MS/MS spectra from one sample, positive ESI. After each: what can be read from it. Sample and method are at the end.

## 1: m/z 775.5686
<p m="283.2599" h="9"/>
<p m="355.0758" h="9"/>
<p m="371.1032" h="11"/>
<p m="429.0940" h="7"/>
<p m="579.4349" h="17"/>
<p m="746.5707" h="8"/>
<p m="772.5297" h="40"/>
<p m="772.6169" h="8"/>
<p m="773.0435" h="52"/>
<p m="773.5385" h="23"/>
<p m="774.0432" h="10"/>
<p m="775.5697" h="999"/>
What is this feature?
Ion formula probably C44H80NaO9+. Another ion of the same compound would help confirm this. Retention time: 621 s.

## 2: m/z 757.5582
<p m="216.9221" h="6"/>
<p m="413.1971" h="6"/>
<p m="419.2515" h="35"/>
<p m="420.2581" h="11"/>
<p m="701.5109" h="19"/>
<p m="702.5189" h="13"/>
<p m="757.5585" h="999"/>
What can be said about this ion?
Ion formula probably C44H78NaO8+. Another ion of the same compound would help confirm this. Retention time: 626 s.

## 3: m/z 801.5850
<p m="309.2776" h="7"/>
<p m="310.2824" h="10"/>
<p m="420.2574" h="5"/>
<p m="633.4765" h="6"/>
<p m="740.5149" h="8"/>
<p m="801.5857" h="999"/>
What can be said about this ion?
Ion formula probably C46H82NaO9+. Another ion of the same compound would help confirm this. Retention time: 624 s.

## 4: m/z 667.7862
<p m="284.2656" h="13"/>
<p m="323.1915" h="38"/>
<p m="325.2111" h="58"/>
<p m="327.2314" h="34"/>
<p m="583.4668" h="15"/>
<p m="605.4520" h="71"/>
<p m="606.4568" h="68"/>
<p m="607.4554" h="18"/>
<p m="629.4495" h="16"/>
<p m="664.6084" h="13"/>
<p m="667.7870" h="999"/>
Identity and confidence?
Reads as inorganic or metal-containing ion. This scan alone may not settle the call. Retention time: 626 s.

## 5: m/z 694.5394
<p m="109.0987" h="63"/>
<p m="119.0862" h="95"/>
<p m="133.0999" h="90"/> [C10H13+]
<p m="135.1189" h="55"/>
<p m="145.1028" h="56"/>
<p m="147.1192" h="61"/>
<p m="158.0791" h="136"/>
<p m="159.1173" h="75"/>
<p m="161.1318" h="89"/> [C12H17+]
<p m="163.1489" h="56"/>
<p m="175.1450" h="56"/>
<p m="185.1311" h="64"/> [C14H17+]
<p m="190.9029" h="100"/>
<p m="201.1642" h="196"/>
<p m="213.1626" h="57"/> [C16H21+]
<p m="215.1815" h="121"/>
<p m="216.1819" h="58"/>
<p m="231.1705" h="71"/>
<p m="241.1939" h="57"/> [C18H25+]
<p m="321.2579" h="256"/> [C24H33+]
<p m="322.2612" h="69"/>
<p m="339.2672" h="488"/> [C24H35O+]
<p m="340.2751" h="84"/>
<p m="343.2245" h="59"/> [C22H31O3+]
<p m="414.3001" h="999"/> [C26H40NO3+]
<p m="415.3043" h="320"/>
<p m="625.4889" h="79"/>
<p m="692.4580" h="69"/>
What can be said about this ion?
Tentatively CCCCCC=CCC=CCCCCCCCC(=O)OC1CCC2(C)C(CCC3C2CC(O)C2(C)C(C(C)CCC(=O)NCC(=O)O)CCC32)C1 or a related isomer (C44H73NO6, [M+H-H2O]+). Retention time: 595 s.
Chance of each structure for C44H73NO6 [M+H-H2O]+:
- CCCCCC=CCC=CCCCCCCCC(=O)OC1CCC2(C)C(CCC3C2CC(O)C2(C)C(C(C)CCC(=O)NCC(=O)O)CCC32)C1 0.55
- none of these 0.45

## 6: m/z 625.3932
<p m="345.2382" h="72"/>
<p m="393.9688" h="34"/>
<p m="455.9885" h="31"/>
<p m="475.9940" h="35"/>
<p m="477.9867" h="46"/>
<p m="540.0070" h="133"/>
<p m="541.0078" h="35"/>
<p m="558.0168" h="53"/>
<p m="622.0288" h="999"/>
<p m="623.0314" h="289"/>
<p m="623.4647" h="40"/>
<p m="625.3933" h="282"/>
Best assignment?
Ion formula probably C34H57O10+. The call may need more than this one scan. Some main peaks are unassigned, so the spectrum may be mixed. Retention time: 615 s.

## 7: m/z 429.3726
<p m="136.0882" h="35"/>
<p m="137.0954" h="49"/> [C9H13O+]
<p m="149.0956" h="49"/> [C10H13O+]
<p m="163.1113" h="68"/> [C11H15O+]
<p m="164.0829" h="243"/> [C10H12O2+•]
<p m="165.0905" h="999"/> [C10H13O2+]
<p m="166.0940" h="105"/>
<p m="177.0902" h="65"/> [C11H13O2+]
<p m="191.1062" h="61"/> [C12H15O2+]
<p m="205.1222" h="103"/> [C13H17O2+]
<p m="219.1370" h="30"/>
<p m="429.3719" h="49"/> [precursor]
Annotation?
Likely formula C29H48O2 ([M+H]+, ion C29H49O2+). Class: Prenol lipids. Retention time: 617 s.
Chance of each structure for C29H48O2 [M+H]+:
- C=C(C)CCCC(C)CCCC(C)CCCC1(C)CCc2c(C)c(O)c(C)c(C)c2O1 0.30
- C=C(C)C(CCC(C)CCCC(C)C)CCC1(C)CCc2c(C)c(O)c(C)c(C)c2O1 0.03
- none of these 0.67

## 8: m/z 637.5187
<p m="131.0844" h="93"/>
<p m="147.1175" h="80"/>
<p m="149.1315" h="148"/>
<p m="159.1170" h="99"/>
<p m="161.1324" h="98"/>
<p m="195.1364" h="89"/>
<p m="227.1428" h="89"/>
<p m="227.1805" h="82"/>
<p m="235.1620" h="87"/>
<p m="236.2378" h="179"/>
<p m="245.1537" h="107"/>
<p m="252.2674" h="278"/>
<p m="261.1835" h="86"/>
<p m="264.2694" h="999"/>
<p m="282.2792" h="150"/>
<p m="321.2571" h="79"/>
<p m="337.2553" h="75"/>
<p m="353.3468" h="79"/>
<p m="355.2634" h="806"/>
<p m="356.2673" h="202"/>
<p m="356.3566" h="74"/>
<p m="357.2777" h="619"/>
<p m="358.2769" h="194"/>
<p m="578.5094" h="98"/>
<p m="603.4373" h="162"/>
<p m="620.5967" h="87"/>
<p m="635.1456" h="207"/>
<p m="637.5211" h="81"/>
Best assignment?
Ion formula probably C42H69O4+. This scan alone may not settle the call. Some main peaks are unassigned, so the spectrum may be mixed. Retention time: 603 s.

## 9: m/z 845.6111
<p m="309.2774" h="17"/> [C20H37O2+]
<p m="310.2850" h="9"/>
<p m="677.5065" h="7"/>
<p m="678.5125" h="8"/>
<p m="681.5391" h="10"/> [C42H74NaO5+ (loss of C6H12O5)]
<p m="842.5958" h="6"/>
<p m="845.6121" h="999"/> [precursor]
What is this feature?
Ion formula probably C48H86NaO10+. Another ion of the same compound would help confirm this. Retention time: 621 s.

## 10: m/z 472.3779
<p m="111.1156" h="13"/> [C8H15+]
<p m="135.0798" h="20"/> [C9H11O+]
<p m="163.0747" h="36"/> [C10H11O2+]
<p m="165.0904" h="123"/> [C10H13O2+]
<p m="177.0929" h="61"/>
<p m="184.8890" h="23"/>
<p m="190.0851" h="40"/> [C11H12NO2+]
<p m="191.1059" h="16"/> [C12H15O2+]
<p m="204.1093" h="11"/>
<p m="206.0816" h="109"/>
<p m="207.0816" h="20"/>
<p m="208.0984" h="12"/>
<p m="428.3580" h="11"/>
<p m="472.3770" h="999"/> [precursor]
Annotation?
Ion formula probably C30H50NO3+. Retention time: 601 s.

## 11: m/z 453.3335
<p m="187.0361" h="999"/> [C9H8NaO3+]
<p m="188.0390" h="117"/>
<p m="450.2903" h="45"/>
<p m="453.3347" h="100"/> [precursor]
What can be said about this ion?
Ion formula probably C28H46NaO3+. Retention time: 593 s.
Chance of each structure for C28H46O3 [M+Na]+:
- Cc1c(O)cc2c(c1C=O)OC(C)(CCCC(C)CCCC(C)CCCC(C)C)CC2 0.11
- Cc1cc(O)c(C=O)c2c1OC(C)(CCCC(C)CCCC(C)CCCC(C)C)CC2 0.10
- CC(=O)c1c(O)ccc2c1OC(C)(CCCC(C)CCCC(C)CCCC(C)C)CC2 0.06
- CC(=O)c1cc2c(cc1O)OC(C)(CCCC(C)CCCC(C)CCCC(C)C)CC2 0.04
- none of these 0.69

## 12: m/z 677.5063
<p m="284.8123" h="13"/>
<p m="342.7717" h="13"/>
<p m="348.2498" h="22"/>
<p m="361.2361" h="23"/> [C22H33O4+]
<p m="397.2729" h="22"/>
<p m="398.2771" h="17"/>
<p m="435.2820" h="118"/> [C22H40N2NaO5+]
<p m="436.2828" h="52"/>
<p m="536.5394" h="36"/> [C35H70NO2+ (loss of C2NNaO5)]
<p m="537.5421" h="21"/>
<p m="538.5247" h="14"/>
<p m="572.4714" h="15"/>
<p m="590.4763" h="136"/> [C36H64NO5+ (loss of CH6NNaO2)]
<p m="591.4820" h="34"/>
<p m="659.4926" h="31"/> [C37H68N2NaO6+ (loss of H2O)]
<p m="660.5101" h="18"/>
<p m="675.4429" h="19"/>
<p m="675.5140" h="105"/>
<p m="677.5065" h="999"/> [precursor]
What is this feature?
Tentatively CC(C)CCCCCCCCCCCC(=O)OC(CCCCCCCCCCCC(C)C)CC(=O)NCC(=O)NC(CO)C(=O)O or a related isomer (C37H70N2O7, [M+Na]+). Retention time: 600 s.
Chance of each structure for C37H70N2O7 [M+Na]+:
- CC(C)CCCCCCCCCCCC(=O)OC(CCCCCCCCCCCC(C)C)CC(=O)NCC(=O)NC(CO)C(=O)O 0.30
- NAGlySer 15:0/17:0, CCCCCCCCCCCCCCC(=O)OC(CCCCCCCC)CCCCCCCC(=O)NCC(=O)NC(CO)C(=O)O 0.07
- CCCC(C)CCCCCCCCCC(CC(=O)NCC(=O)NC(CO)C(=O)O)OC(=O)CCCCCCCCCCCC(C)C 0.06
- none of these 0.57

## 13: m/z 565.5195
<p m="81.0711" h="85"/>
<p m="95.0853" h="128"/> [C7H11+]
<p m="97.0637" h="122"/> [C6H9O+]
<p m="97.1026" h="165"/>
<p m="109.0995" h="181"/>
<p m="111.0806" h="102"/> [C7H11O+]
<p m="121.1016" h="194"/>
<p m="135.1163" h="396"/> [C10H15+]
<p m="137.1301" h="101"/>
<p m="139.1112" h="309"/> [C9H15O+]
<p m="149.1329" h="221"/>
<p m="150.1344" h="88"/>
<p m="153.1276" h="280"/> [C10H17O+]
<p m="163.1465" h="176"/> [C12H19+]
<p m="167.1424" h="113"/> [C11H19O+]
<p m="177.1624" h="130"/> [C13H21+]
<p m="181.1572" h="94"/> [C12H21O+]
<p m="185.1543" h="78"/>
<p m="191.1802" h="123"/>
<p m="199.1700" h="120"/>
<p m="247.2420" h="505"/> [C18H31+]
<p m="248.2460" h="179"/>
<p m="264.2703" h="421"/>
<p m="265.2520" h="999"/> [C18H33O+]
<p m="266.2562" h="279"/>
<p m="282.2785" h="338"/>
<p m="310.3133" h="196"/>
<p m="529.4977" h="163"/> [C36H65O2+ (loss of 2 H2O)]
Annotation?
Ion formula probably C36H69O4+. Another ion of the same compound would help confirm this. Retention time: 611 s.

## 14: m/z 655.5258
<p m="106.0485" h="42"/> [C3H8NO3+]
<p m="121.0996" h="78"/> [C9H13+]
<p m="133.1003" h="57"/> [C10H13+]
<p m="135.1178" h="49"/>
<p m="147.1147" h="41"/>
<p m="149.1322" h="60"/> [C11H17+]
<p m="161.1325" h="85"/> [C12H17+]
<p m="175.1493" h="74"/>
<p m="195.1365" h="57"/> [C12H19O2+]
<p m="207.1372" h="60"/> [C13H19O2+]
<p m="215.1788" h="108"/> [C16H23+]
<p m="221.1520" h="95"/> [C14H21O2+]
<p m="229.1591" h="39"/>
<p m="229.1967" h="57"/>
<p m="235.1677" h="57"/> [C15H23O2+]
<p m="245.2251" h="63"/> [C18H29+]
<p m="247.1716" h="81"/>
<p m="261.1859" h="48"/>
<p m="263.2377" h="66"/>
<p m="280.2646" h="50"/>
<p m="309.2565" h="56"/> [C23H33+]
<p m="321.2534" h="70"/> [C19H33N2O2+]
<p m="337.2494" h="40"/> [C24H33O+]
<p m="339.2672" h="53"/> [C24H35O+]
<p m="355.2629" h="195"/> [C24H35O2+]
<p m="356.2674" h="112"/> [C24H36O2+•]
<p m="357.2785" h="999"/> [C24H37O2+]
<p m="358.2821" h="390"/>
Annotation?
Likely formula C37H70N2O7 ([M+H]+, ion C37H71N2O7+). This scan alone may not settle the call. Retention time: 602 s.
Chance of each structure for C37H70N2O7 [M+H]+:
- NAGlySer 15:0/17:0, CCCCCCCCCCCCCCC(=O)OC(CCCCCCCC)CCCCCCCC(=O)NCC(=O)NC(CO)C(=O)O 0.25
- CC(C)CCCCCCCCCCCC(=O)OC(CCCCCCCCCCCC(C)C)CC(=O)NCC(=O)NC(CO)C(=O)O 0.19
- CCCCCCCCCCCCCCCC(=O)OC(CCCCCCCCCCCCCC)C(=O)NCC(=O)NC(CO)C(=O)O 0.04
- CCCC(C)CCCCCCCCCC(CC(=O)NCC(=O)NC(CO)C(=O)O)OC(=O)CCCCCCCCCCCC(C)C 0.03
- CCCCCCCCCCCCCCCCCCCCCC(=O)OC(CCC)CCCCCC(=O)NCC(=O)NC(CO)C(=O)O 0.03
- none of these 0.46

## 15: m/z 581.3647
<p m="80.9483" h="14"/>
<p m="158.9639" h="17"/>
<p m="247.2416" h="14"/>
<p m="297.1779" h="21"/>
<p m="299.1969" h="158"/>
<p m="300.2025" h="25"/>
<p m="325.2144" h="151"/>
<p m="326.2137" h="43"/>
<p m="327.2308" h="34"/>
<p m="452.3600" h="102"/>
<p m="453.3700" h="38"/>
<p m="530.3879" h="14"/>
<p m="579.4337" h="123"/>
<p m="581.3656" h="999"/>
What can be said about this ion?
Ion formula probably C30H54NaO9+. Another ion of the same compound would help confirm this. Retention time: 622 s.

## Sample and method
Source: Homo sapiens
Instrument: maXis
Preparation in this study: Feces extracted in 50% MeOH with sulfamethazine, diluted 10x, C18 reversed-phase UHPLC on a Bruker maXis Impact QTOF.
This injection: method: C18 RP-UHPLC, Bruker maXis Impact; clinical group: HIV infection with opioid and methamphetamine addiction; material: feces; treatment: no buffer; extract: 50% methanol
Dataset: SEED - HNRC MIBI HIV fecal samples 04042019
Tags: CMI, SEED, HIV, fecal, Human
